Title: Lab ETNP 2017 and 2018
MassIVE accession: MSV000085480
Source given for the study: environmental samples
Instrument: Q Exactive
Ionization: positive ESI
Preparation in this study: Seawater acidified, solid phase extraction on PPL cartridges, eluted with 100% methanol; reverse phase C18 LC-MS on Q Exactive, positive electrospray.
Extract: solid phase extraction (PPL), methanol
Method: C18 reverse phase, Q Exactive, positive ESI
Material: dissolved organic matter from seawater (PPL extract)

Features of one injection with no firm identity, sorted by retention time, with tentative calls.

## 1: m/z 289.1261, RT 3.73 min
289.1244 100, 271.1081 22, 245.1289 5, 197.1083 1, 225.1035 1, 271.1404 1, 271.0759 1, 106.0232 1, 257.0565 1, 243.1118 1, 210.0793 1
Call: Ion formula C11H22NaO7+; adduct and structure open. Another ion of the same compound would help confirm this.

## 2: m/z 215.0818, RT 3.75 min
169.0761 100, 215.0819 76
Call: Ion C12H11N2O2+, likely [M+H]+ of C12H10N2O2; structure open.
Candidates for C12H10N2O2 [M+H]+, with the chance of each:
4,9-dihydro-3H-pyrido[3,4-b]indole-3-carboxylic acid, O=C(O)C1Cc2c([nH]c3ccccc23)C=N1 0.32
other 0.68
Fragment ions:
169.0761 = C11H9N2+
215.0819 = C12H11N2O2+ precursor

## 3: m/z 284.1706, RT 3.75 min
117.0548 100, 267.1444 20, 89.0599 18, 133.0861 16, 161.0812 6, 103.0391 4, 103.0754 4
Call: Tentatively COC(=O)COCCOCCOCCOCCO (C11H22O7, [M+NH4]+).
Candidates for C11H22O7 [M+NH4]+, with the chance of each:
COC(=O)COCCOCCOCCOCCO 0.69
other 0.31
Fragment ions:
89.0599 = C4H9O2+
103.0391 = C4H7O3+
103.0754 = C5H11O2+
117.0548 = C5H9O3+
133.0861 = C6H13O3+
267.1444 = C11H23O7+

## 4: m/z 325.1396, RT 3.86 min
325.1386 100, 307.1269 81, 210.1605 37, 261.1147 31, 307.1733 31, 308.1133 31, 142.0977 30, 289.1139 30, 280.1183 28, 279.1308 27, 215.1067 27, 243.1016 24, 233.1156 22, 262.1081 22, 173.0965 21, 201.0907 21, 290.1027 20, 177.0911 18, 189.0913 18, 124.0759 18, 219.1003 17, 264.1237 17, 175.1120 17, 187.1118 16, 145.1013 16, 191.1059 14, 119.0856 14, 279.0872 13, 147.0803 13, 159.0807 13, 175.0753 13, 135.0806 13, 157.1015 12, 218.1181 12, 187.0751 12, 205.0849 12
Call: Ion formula C15H21N2O6+; adduct and structure open. A better scan would help confirm this.
Fragment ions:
119.0856 = C9H11+
124.0759 = C7H10NO+
135.0806 = C9H11O+
145.1013 = C11H13+
147.0803 = C10H11O+
157.1015 = C12H13+
159.0807 = C11H11O+
173.0965 = C12H13O+
175.0753 = C11H11O2+
175.1120 = C12H15O+
177.0911 = C11H13O2+
187.0751 = C12H11O2+
187.1118 = C13H15O+
189.0913 = C12H13O2+
191.1059 = C12H15O2+
201.0907 = C13H13O2+
215.1067 = C14H15O2+
218.1181 = C13H16NO2+
262.1081 = C14H16NO4+
264.1237 = C14H18NO4+
279.0872 = C14H15O6+
280.1183 = C14H18NO5+
290.1027 = C15H16NO5+
308.1133 = C15H18NO6+
325.1386 = C15H21N2O6+ precursor

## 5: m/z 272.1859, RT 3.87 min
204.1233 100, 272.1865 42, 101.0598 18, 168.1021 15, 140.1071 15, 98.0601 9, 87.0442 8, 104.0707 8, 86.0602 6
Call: Tentative composition C14H26NO4+.
Fragment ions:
86.0602 = C4H8NO+
87.0442 = C4H7O2+
98.0601 = C5H8NO+
101.0598 = C5H9O2+
104.0707 = C4H10NO2+
140.1071 = C8H14NO+
168.1021 = C9H14NO2+
204.1233 = C9H18NO4+
272.1865 = C14H26NO4+ precursor

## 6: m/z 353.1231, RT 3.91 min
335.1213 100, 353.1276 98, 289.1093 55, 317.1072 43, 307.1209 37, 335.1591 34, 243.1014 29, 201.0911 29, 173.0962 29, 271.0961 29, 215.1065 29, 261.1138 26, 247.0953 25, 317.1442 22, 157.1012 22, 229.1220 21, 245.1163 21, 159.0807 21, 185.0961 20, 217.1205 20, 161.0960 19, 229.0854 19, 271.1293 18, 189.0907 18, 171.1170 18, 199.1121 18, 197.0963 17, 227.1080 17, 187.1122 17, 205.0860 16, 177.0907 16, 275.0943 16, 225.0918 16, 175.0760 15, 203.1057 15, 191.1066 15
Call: Neutral losses: C6H8O6 to 177.0907. Fragments with one fitting formula: 161.0960 C11H13O+, 157.1012 C12H13+.

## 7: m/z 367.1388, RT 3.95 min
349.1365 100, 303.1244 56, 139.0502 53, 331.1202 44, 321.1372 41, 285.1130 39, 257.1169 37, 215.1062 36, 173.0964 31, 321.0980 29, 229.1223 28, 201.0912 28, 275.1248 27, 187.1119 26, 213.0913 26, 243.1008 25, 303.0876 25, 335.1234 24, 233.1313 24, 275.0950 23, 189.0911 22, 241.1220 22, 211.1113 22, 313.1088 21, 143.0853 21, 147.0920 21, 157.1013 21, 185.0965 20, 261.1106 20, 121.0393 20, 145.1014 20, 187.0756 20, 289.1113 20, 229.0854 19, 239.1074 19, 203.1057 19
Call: Ion C18H23O8+, likely [M+H]+ of C18H22O8; structure open.
Fragment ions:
143.0853 = C11H11+
145.1014 = C11H13+
157.1013 = C12H13+
173.0964 = C12H13O+
185.0965 = C13H13O+
187.0756 = C12H11O2+
187.1119 = C13H15O+
189.0911 = C12H13O2+
201.0912 = C13H13O2+
211.1113 = C15H15O+
213.0913 = C14H13O2+
215.1062 = C14H15O2+
229.0854 = C14H13O3+
229.1223 = C15H17O2+
239.1074 = C16H15O2+
241.1220 = C16H17O2+
243.1008 = C15H15O3+
257.1169 = C16H17O3+
285.1130 = C17H17O4+
303.0876 = C16H15O6+
321.0980 = C16H17O7+

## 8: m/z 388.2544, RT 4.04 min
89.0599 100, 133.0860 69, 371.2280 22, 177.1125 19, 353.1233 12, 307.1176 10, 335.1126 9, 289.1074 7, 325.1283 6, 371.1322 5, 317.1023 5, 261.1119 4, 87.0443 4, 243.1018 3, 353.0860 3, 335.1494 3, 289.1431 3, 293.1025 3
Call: Tentatively Octaethylene glycol, OCCOCCOCCOCCOCCOCCOCCOCCO (C16H34O9, [M+NH4]+). Likely class: Organooxygen compounds.
Candidates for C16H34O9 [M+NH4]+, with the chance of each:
Octaethylene glycol, OCCOCCOCCOCCOCCOCCOCCOCCO 0.61
other 0.39
Fragment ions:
89.0599 = C4H9O2+
133.0860 = C6H13O3+
177.1125 = C8H17O4+
371.2280 = C16H35O9+

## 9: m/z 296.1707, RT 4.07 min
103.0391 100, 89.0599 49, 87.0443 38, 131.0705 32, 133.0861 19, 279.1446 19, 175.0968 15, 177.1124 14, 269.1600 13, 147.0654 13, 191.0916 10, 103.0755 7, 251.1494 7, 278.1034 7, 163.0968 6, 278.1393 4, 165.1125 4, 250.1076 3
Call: Tentatively 1,4,7,10,13,16-hexaoxacyclooctadecan-2-one, O=C1COCCOCCOCCOCCOCCO1 (C12H22O7, [M+NH4]+).
Candidates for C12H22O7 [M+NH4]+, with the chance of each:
1,4,7,10,13,16-hexaoxacyclooctadecan-2-one, O=C1COCCOCCOCCOCCOCCO1 0.66
other 0.34
Fragment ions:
87.0443 = C4H7O2+
89.0599 = C4H9O2+
103.0391 = C4H7O3+
103.0755 = C5H11O2+
131.0705 = C6H11O3+
133.0861 = C6H13O3+
147.0654 = C6H11O4+
163.0968 = C7H15O4+
165.1125 = C7H17O4+
175.0968 = C8H15O4+
177.1124 = C8H17O4+
191.0916 = C8H15O5+
251.1494 = C11H23O6+
269.1600 = C11H25O7+
279.1446 = C12H23O7+

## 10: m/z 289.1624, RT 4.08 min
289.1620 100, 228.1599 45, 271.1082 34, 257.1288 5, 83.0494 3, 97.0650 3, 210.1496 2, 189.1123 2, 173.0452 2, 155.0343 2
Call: Ion formula C12H26NaO6+; adduct and structure open. Another ion of the same compound would help confirm this.

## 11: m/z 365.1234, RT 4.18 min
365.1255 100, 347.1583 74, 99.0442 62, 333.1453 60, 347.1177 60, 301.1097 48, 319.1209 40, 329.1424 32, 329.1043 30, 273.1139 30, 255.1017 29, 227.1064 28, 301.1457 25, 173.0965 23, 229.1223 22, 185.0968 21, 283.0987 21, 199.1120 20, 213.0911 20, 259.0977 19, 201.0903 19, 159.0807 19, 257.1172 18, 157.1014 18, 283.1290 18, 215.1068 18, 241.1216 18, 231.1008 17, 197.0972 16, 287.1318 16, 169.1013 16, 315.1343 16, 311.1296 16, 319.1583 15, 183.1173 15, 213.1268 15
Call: Tentative composition C18H21O8+.

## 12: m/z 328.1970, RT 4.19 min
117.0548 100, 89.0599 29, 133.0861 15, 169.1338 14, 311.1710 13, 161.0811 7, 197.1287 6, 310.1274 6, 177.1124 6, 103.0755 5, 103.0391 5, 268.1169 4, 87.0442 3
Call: Likely COC(=O)COCCOCCOCCOCCOCCO (C13H26O8, [M+NH4]+).
Candidates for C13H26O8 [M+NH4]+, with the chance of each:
COC(=O)COCCOCCOCCOCCOCCO 0.71
other 0.29
Fragment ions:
89.0599 = C4H9O2+ (piece *CCOCCO)
103.0391 = C4H7O3+
103.0755 = C5H11O2+
117.0548 = C5H9O3+
133.0861 = C6H13O3+ (piece *CCOCCOCCO)
161.0811 = C7H13O4+
177.1124 = C8H17O4+ (piece *CCOCCOCCOCCO)
311.1710 = C13H27O8+

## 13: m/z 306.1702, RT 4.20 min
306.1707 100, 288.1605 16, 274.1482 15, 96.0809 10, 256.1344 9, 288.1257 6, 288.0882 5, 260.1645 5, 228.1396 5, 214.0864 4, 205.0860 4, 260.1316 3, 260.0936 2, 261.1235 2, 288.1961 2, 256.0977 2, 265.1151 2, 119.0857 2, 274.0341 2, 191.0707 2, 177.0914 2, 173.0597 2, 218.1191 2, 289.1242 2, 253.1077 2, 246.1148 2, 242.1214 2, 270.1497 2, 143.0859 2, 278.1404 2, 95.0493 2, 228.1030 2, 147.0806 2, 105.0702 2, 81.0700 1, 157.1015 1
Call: Ion formula C17H24NO4+; adduct and structure open. A better scan would help confirm this.

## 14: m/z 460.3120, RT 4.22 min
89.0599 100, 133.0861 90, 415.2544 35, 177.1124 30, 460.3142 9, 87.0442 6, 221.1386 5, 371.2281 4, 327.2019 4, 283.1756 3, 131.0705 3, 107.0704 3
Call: Tentatively PEG-10EO, CCOCCOCCOCCOCCOCCOCCOCCOCCOCCO (C20H42O10, [M+NH4]+).
Candidates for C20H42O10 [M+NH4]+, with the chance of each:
PEG-10EO, CCOCCOCCOCCOCCOCCOCCOCCOCCOCCO 0.55
other 0.45
Fragment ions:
87.0442 = C4H7O2+
89.0599 = C4H9O2+
133.0861 = C6H13O3+
177.1124 = C8H17O4+
221.1386 = C10H21O5+
415.2544 = C18H39O10+
460.3142 = C20H46NO10+ precursor

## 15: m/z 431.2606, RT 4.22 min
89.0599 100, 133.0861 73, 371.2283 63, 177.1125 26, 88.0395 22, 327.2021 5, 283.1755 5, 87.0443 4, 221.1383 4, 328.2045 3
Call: Ion C17H39N2O10+, likely [M+NH4]+ of C17H35NO10; structure open.
Candidates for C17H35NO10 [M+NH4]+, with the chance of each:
NC(=O)OCCOCCOCCOCCOCCOCCOCCOCCO (in silico) 0.22
other 0.78
Fragment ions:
87.0443 = C4H7O2+
88.0395 = C3H6NO2+
89.0599 = C4H9O2+
133.0861 = C6H13O3+
177.1125 = C8H17O4+
283.1755 = C12H27O7+
327.2021 = C14H31O8+
371.2283 = C16H35O9+

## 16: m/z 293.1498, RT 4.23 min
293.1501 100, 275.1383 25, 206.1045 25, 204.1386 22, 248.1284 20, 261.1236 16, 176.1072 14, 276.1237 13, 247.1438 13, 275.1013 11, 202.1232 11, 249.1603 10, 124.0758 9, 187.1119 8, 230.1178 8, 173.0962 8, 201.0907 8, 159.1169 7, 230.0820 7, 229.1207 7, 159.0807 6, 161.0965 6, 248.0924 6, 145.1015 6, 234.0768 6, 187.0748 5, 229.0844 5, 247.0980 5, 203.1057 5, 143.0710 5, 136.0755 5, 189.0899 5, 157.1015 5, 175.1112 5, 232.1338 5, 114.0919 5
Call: Ion formula C15H21N2O4+; adduct and structure open.
Fragment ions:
114.0919 = C6H12NO+
124.0758 = C7H10NO+
136.0755 = C8H10NO+
143.0710 = C7H11O3+
145.1015 = C11H13+
157.1015 = C12H13+
159.0807 = C11H11O+
159.1169 = C12H15+
161.0965 = C11H13O+
173.0962 = C12H13O+
175.1112 = C12H15O+
176.1072 = C11H14NO+
187.0748 = C12H11O2+
187.1119 = C13H15O+
201.0907 = C13H13O2+
202.1232 = C13H16NO+
204.1386 = C13H18NO+
206.1045 = C11H14N2O2+•
230.0820 = C13H12NO3+
230.1178 = C14H16NO2+
232.1338 = C14H18NO2+
234.0768 = C12H12NO4+
247.1438 = C14H19N2O2+
248.0924 = C13H14NO4+
248.1284 = C14H18NO3+
249.1603 = C14H21N2O2+
261.1236 = C14H17N2O3+
276.1237 = C15H18NO4+
293.1501 = C15H21N2O4+ precursor
